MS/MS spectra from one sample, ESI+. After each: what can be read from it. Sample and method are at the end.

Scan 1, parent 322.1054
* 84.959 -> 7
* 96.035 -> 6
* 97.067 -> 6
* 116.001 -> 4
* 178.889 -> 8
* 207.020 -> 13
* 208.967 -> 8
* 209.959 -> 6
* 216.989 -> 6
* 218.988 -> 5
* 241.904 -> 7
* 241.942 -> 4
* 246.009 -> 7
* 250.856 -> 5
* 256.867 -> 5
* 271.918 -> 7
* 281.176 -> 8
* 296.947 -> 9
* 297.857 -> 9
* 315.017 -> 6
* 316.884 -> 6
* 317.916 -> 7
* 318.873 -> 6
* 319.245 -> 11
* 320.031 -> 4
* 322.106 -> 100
The ion is C17H17NNaO4+. This ion alone may not settle the call. RT = 383 s

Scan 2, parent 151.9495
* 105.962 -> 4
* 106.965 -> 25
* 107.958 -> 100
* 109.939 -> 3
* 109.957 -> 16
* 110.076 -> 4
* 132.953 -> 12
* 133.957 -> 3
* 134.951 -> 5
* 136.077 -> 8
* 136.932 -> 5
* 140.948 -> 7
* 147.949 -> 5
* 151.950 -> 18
Likely inorganic or metal-containing ion. (p = 0.80). RT = 796 s

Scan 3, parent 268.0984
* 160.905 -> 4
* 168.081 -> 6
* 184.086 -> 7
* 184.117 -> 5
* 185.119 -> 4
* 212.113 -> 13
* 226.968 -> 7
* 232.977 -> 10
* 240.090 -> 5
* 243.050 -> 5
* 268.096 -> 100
The ion is C16H14NO3+. A better scan would help confirm this. RT = 416 s

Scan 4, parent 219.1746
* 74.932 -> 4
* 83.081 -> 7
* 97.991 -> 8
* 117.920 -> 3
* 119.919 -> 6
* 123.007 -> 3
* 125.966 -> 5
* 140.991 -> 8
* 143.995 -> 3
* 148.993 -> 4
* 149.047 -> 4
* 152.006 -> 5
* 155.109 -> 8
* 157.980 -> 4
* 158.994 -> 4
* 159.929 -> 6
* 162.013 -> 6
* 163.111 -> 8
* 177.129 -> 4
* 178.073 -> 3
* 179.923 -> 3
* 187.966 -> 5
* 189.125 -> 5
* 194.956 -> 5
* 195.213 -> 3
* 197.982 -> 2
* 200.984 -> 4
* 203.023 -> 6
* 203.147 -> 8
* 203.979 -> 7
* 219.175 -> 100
Tentative composition C15H23O+. This spectrum alone may not be enough to confirm it. RT = 514 s

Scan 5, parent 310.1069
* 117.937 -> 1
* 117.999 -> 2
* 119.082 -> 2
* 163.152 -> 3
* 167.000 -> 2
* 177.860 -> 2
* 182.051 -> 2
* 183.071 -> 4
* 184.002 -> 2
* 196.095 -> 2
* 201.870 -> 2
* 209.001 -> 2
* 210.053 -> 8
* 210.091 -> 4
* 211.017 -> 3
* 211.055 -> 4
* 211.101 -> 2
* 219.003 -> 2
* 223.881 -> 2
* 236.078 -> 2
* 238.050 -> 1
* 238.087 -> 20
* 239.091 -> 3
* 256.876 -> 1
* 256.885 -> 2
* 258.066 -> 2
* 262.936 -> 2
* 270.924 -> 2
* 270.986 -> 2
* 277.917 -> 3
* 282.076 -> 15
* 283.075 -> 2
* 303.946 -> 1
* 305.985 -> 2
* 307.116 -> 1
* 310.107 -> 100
C18H16NO4+; most likely C18H15NO4 as [M+H]+. No structure assigned. (p = 0.76). RT = 203 s.
Possible structures for C18H15NO4 [M+H]+ (probability): 0.23 ethyl 4-(1,3-dioxo-4H-isoquinolin-2-yl)benzoate, CCOC(=O)c1ccc(N2C(=O)Cc3ccccc3C2=O)cc1; 0.77 none of these
Assigned peaks: 210.053 = C13H8NO2+; 210.091 = C14H12NO+; 238.050 = C14H8NO3+ (loss of C4H8O); 238.087 = C15H12NO2+ (loss of C3H4O2); 282.076 = C16H12NO4+ (loss of C2H4); 310.107 = C18H16NO4+ precursor

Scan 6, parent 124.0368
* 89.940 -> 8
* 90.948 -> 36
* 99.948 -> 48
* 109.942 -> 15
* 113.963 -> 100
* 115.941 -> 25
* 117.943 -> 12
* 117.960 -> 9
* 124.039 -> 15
Likely inorganic or metal-containing ion. (p = 0.80). RT = 828 s

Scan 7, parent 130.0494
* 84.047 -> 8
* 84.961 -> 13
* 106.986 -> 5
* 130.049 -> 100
Tentative composition C5H8NO3+. RT = 23 s

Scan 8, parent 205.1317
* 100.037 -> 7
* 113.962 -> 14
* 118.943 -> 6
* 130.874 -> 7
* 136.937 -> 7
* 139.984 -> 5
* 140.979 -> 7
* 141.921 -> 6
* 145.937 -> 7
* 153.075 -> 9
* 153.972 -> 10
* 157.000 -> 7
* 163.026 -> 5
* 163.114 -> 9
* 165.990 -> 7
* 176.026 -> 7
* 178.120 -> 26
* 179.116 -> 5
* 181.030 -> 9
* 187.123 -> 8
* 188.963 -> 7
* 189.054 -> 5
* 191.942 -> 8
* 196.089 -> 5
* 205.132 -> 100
The ion is C10H18N2NaO+. This ion alone may not settle the call. RT = 265 s

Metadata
MS platform: maXis 4G
Run type: pooled QC
Title: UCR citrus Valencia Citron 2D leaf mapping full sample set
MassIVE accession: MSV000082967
